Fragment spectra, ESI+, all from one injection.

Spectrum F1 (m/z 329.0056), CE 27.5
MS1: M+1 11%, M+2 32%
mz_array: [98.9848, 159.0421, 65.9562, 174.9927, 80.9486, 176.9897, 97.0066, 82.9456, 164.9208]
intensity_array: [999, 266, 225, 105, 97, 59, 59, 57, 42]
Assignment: Ion formula probably C9H19Cl3O4P+. What was isolated is the M+2 isotope of that ion. Observed at 1.5 min.

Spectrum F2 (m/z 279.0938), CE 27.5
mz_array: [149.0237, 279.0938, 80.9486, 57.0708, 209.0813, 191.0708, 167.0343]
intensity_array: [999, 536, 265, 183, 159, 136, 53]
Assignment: Ion formula probably C18H16OP+. The call may need more than this one scan. Some main peaks are unassigned, so the spectrum may be mixed. The spectrum may be mixed. Observed at 1.6 min.

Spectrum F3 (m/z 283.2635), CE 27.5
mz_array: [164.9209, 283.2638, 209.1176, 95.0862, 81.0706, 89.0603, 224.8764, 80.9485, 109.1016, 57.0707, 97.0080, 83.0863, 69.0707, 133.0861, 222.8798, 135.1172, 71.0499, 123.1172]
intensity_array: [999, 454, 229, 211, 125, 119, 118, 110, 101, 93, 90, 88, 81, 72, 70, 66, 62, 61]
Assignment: C18H35O2+; most likely C18H34O2 as [M+H]+. No structure assigned. Some main peaks are unassigned, so the spectrum may be mixed. The spectrum may be mixed. Observed at 1.5 min.

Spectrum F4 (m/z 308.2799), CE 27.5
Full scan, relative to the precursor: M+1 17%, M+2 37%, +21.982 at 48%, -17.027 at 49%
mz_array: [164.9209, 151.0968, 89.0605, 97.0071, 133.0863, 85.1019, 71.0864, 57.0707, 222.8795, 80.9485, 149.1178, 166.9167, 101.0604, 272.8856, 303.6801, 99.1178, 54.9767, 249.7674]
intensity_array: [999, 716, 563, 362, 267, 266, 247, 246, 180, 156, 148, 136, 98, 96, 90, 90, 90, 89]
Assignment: C16H38NO4+; most likely C16H34O4 as [M+NH4]+. No structure assigned. Estimated probability 0.85. Observed at 1.6 min.
Possible structures for C16H34O4 [M+NH4]+ (probability): 2-[2-(2-decoxyethoxy)ethoxy]ethanol, CCCCCCCCCCOCCOCCOCCO 0.21; 2-[2-(2-decan-2-yloxyethoxy)ethoxy]ethanol, CCCCCCCCC(C)OCCOCCOCCO 0.16; 2-[2-[2-(3-methylnonoxy)ethoxy]ethoxy]ethanol, CCCCCCC(C)CCOCCOCCOCCO 0.03; 2-[2-(2-decan-3-yloxyethoxy)ethoxy]ethanol, CCCCCCCC(CC)OCCOCCOCCO 0.03; not listed 0.57
Assigned peaks: m/z 151.0968 C6H15O4+ (loss of C10H23N); m/z 149.1178 C7H17O3+ (loss of C9H21NO); m/z 101.0604 C5H9O2+; m/z 99.1178 C7H15+; m/z 85.1019 C6H13+; m/z 71.0864 C5H11+; m/z 57.0707 C4H9+

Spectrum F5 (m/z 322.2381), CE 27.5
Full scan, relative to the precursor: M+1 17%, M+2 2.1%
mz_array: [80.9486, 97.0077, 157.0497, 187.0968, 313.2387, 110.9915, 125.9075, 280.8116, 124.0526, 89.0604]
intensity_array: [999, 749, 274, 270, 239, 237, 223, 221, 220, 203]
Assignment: Ion formula probably C19H32NO3+. This scan alone may not settle the call. Some main peaks are unassigned, so the spectrum may be mixed. Observed at 1.7 min.

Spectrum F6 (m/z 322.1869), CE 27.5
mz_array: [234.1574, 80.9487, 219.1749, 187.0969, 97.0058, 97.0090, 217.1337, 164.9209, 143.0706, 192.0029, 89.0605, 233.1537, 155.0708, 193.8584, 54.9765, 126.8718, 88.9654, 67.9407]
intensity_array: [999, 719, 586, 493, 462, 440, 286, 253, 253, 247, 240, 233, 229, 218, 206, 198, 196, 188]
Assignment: Low-mass fragments fit 143.0706 C7H11O3+, 89.0605 C4H9O2+. The spectrum may be mixed. Observed at 1.6 min.

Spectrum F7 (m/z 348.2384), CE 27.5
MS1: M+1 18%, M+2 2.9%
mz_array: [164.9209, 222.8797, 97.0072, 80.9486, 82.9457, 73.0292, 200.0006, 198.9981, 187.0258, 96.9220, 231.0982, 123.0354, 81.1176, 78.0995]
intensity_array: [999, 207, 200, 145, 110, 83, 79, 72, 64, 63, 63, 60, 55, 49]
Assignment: Ion formula probably C17H34NO6+. The call may need more than this one scan. Some main peaks are unassigned, so the spectrum may be mixed. Observed at 1.6 min.

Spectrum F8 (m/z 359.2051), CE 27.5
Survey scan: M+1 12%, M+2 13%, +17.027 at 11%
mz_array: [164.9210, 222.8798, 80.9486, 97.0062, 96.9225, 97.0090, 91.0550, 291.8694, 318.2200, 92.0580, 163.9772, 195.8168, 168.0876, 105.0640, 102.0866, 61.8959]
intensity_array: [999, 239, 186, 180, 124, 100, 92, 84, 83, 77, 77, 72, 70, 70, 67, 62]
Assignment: Ion formula probably C21H28NO4+. What was isolated is the M+1 isotope of that ion. Observed at 1.5 min.

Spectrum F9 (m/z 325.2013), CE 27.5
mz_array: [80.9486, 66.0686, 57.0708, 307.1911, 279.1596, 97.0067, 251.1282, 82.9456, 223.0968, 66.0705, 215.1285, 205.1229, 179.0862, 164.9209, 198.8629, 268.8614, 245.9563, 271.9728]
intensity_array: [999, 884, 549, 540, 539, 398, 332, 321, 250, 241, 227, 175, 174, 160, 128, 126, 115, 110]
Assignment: Neutral losses: H2O to 307.1911, C2H6O to 279.1596. The spectrum may be mixed. Observed at 1.6 min.

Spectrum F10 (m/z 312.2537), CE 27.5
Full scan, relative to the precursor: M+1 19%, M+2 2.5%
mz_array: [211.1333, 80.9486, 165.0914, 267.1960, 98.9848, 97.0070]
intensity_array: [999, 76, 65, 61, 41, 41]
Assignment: C18H34NO3+; most likely C18H30O3 as [M+NH4]+. No structure assigned. Estimated probability 0.73. Observed at 1.6 min.
Assigned peaks: m/z 267.1960 C16H27O3+ (loss of C2H7N); m/z 211.1333 C12H19O3+ (loss of C6H15N); m/z 165.0914 C10H13O2+ (loss of C8H21NO)

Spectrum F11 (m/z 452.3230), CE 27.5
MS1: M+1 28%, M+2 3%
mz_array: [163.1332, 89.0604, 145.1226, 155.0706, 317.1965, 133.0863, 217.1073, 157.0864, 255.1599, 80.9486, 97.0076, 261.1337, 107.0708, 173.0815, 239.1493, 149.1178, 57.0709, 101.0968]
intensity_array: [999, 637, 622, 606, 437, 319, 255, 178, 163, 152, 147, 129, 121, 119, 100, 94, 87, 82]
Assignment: Likely Bis[2-(2-butoxyethoxy)ethyl] hexandioate, CCCCOCCOCCOC(=O)CCCCC(=O)OCCOCCOCCCC (C22H42O8, [M+NH4]+). Estimated probability 0.71. Observed at 1.7 min.
Possible structures for C22H42O8 [M+NH4]+ (probability): Bis[2-(2-butoxyethoxy)ethyl] hexandioate, CCCCOCCOCCOC(=O)CCCCC(=O)OCCOCCOCCCC 0.71; not listed 0.29
Assigned peaks: m/z 239.1493 C10H23O6+; m/z 217.1073 C10H17O5+; m/z 173.0815 C8H13O4+; m/z 163.1332 C8H19O3+; m/z 157.0864 C8H13O3+; m/z 155.0706 C8H11O3+; m/z 149.1178 C7H17O3+; m/z 145.1226 C8H17O2+; m/z 133.0863 C6H13O3+; m/z 107.0708 C4H11O3+; m/z 101.0968 C6H13O+; m/z 89.0604 C4H9O2+; m/z 57.0709 C4H9+

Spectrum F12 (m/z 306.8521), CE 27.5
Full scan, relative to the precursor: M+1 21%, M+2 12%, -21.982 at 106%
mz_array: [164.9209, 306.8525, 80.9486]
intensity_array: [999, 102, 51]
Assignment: Reads as inorganic or metal-containing ion. Estimated probability 0.80. Observed at 1.6 min.

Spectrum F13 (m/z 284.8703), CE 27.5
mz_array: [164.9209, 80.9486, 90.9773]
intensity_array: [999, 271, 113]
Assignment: Reads as inorganic or metal-containing ion. Estimated probability 0.80. The spectrum may be mixed. Observed at 1.7 min.

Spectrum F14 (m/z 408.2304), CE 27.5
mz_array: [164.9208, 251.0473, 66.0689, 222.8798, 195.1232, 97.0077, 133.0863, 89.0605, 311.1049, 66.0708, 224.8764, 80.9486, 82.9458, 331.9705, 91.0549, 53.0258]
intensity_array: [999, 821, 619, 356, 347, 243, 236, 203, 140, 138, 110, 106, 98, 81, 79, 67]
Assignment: Low-mass fragments fit 133.0863 C6H13O3+, 91.0549 C7H7+, 89.0605 C4H9O2+. The spectrum may be mixed. Observed at 1.5 min.

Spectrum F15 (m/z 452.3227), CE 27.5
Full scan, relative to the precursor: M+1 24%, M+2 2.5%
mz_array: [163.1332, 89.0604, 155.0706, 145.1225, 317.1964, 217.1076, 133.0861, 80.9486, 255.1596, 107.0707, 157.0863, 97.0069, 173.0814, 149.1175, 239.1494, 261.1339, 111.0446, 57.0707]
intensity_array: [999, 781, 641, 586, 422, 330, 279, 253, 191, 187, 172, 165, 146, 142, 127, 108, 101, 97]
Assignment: Likely Bis[2-(2-butoxyethoxy)ethyl] hexandioate, CCCCOCCOCCOC(=O)CCCCC(=O)OCCOCCOCCCC (C22H42O8, [M+NH4]+). Estimated probability 0.71. Observed at 1.5 min.
Possible structures for C22H42O8 [M+NH4]+ (probability): Bis[2-(2-butoxyethoxy)ethyl] hexandioate, CCCCOCCOCCOC(=O)CCCCC(=O)OCCOCCOCCCC 0.71; not listed 0.29
Assigned peaks: m/z 239.1494 C10H23O6+; m/z 217.1076 C10H17O5+; m/z 173.0814 C8H13O4+; m/z 163.1332 C8H19O3+; m/z 157.0863 C8H13O3+; m/z 155.0706 C8H11O3+; m/z 149.1175 C7H17O3+; m/z 145.1225 C8H17O2+; m/z 133.0861 C6H13O3+; m/z 111.0446 C6H7O2+; m/z 107.0707 C4H11O3+; m/z 89.0604 C4H9O2+; m/z 57.0707 C4H9+

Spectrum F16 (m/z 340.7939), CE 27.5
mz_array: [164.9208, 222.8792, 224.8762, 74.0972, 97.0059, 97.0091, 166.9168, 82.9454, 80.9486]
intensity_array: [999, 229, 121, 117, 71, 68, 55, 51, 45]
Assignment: Reads as inorganic or metal-containing ion. Estimated probability 0.80. Observed at 1.7 min.

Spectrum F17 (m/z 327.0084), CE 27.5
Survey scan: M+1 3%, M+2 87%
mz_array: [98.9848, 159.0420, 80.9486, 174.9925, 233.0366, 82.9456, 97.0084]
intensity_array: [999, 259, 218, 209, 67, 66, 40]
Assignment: Ion formula probably C9H19Cl3O4P+. Observed at 1.5 min.

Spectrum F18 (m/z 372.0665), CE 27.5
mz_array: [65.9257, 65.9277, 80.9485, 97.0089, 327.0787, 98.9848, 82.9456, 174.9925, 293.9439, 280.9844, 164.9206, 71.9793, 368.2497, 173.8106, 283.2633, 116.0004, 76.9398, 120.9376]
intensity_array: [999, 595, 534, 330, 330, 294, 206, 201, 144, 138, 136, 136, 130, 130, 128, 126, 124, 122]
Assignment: Reads as inorganic or metal-containing ion. Estimated probability 0.65. The spectrum may be mixed. Observed at 1.6 min.

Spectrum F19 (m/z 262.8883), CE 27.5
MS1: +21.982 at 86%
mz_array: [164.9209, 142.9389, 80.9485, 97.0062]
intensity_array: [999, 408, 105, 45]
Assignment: Reads as inorganic or metal-containing ion. Estimated probability 0.80. Observed at 1.5 min.

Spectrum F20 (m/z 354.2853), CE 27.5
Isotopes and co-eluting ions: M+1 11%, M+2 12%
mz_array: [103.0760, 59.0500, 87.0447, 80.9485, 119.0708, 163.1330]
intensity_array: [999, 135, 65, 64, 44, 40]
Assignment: [M+NH4]+ of C17H36O6; best candidate, uncertain: CCCCOCCOCCOCOCCOCCOCCCC. Estimated probability 0.59. Observed at 1.5 min.
Possible structures for C17H36O6 [M+NH4]+ (probability): CCCCOCCOCCOCOCCOCCOCCCC 0.59; not listed 0.41
Assigned peaks: m/z 163.1330 C8H19O3+ (loss of C9H21NO3); m/z 119.0708 C5H11O3+; m/z 103.0760 C5H11O2+; m/z 87.0447 C4H7O2+; m/z 59.0500 C3H7O+

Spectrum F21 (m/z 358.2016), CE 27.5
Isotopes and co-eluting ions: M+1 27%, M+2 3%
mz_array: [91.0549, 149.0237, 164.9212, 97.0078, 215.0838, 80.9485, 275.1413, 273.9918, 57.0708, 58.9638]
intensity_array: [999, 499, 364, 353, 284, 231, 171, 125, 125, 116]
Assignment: Ion formula probably C21H28NO4+. This scan alone may not settle the call. Observed at 1.5 min.

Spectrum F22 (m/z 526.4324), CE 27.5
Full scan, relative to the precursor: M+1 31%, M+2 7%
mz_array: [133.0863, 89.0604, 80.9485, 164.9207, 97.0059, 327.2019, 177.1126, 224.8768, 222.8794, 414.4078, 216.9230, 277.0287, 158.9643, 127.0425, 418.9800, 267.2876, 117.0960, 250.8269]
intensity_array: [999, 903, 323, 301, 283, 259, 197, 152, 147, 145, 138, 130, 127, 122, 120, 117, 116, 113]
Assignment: C27H60NO8+; most likely C27H56O8 as [M+NH4]+. No structure assigned. Observed at 1.7 min.

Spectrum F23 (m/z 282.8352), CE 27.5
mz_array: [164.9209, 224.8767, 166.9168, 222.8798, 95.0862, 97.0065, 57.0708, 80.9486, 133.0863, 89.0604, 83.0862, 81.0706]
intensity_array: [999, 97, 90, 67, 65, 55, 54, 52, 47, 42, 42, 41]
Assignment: Reads as inorganic or metal-containing ion. Estimated probability 0.80. The spectrum may be mixed. Observed at 1.6 min.

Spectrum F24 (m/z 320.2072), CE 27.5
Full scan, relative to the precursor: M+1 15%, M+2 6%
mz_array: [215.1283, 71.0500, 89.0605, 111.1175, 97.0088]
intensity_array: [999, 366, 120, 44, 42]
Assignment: Likely Tributyrin (C4:0), CCCC(=O)OCC(COC(=O)CCC)OC(=O)CCC (C15H26O6, [M+NH4]+). Estimated probability 0.79. Observed at 1.6 min.
Possible structures for C15H26O6 [M+NH4]+ (probability): Tributyrin (C4:0), CCCC(=O)OCC(COC(=O)CCC)OC(=O)CCC 0.79; 2,3-bis(2-methylpropanoyloxy)propyl 2-methylpropanoate, CC(C)C(=O)OCC(COC(=O)C(C)C)OC(=O)C(C)C 0.04; not listed 0.17
Assigned peaks: m/z 215.1283 C11H19O4+ (loss of C4H11NO2); m/z 111.1175 C8H15+; m/z 89.0605 C4H9O2+; m/z 71.0500 C4H7O+

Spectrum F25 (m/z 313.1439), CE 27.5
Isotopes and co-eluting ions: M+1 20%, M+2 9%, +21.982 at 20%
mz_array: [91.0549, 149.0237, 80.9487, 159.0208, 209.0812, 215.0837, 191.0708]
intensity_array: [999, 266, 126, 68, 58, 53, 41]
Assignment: Likely Benzyl butyl phthalate, CCCCOC(=O)c1ccccc1C(=O)OCc1ccccc1 or a close isomer (C19H20O4, [M+H]+). Estimated probability 0.82. Observed at 1.5 min.
Possible structures for C19H20O4 [M+H]+ (probability): Benzyl butyl phthalate, CCCCOC(=O)c1ccccc1C(=O)OCc1ccccc1 0.82; not listed 0.18
Assigned peaks: m/z 209.0812 C11H13O4+ (loss of C8H8); m/z 191.0708 C11H11O3+ (loss of C8H10O); m/z 149.0237 C8H5O3+ (loss of C11H16O); m/z 91.0549 C7H7+

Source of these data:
Organism: Homo sapiens
Acquired on: Thermo Q Exactive Orbitrap
Run details: time: day 6; material: Adipocyte spheroids; strain: TERT-hWA; treatment: adipogenic differentiation cocktail; method: hexane phase; reversed phase C18; positive mode; extract: hexane phase
Data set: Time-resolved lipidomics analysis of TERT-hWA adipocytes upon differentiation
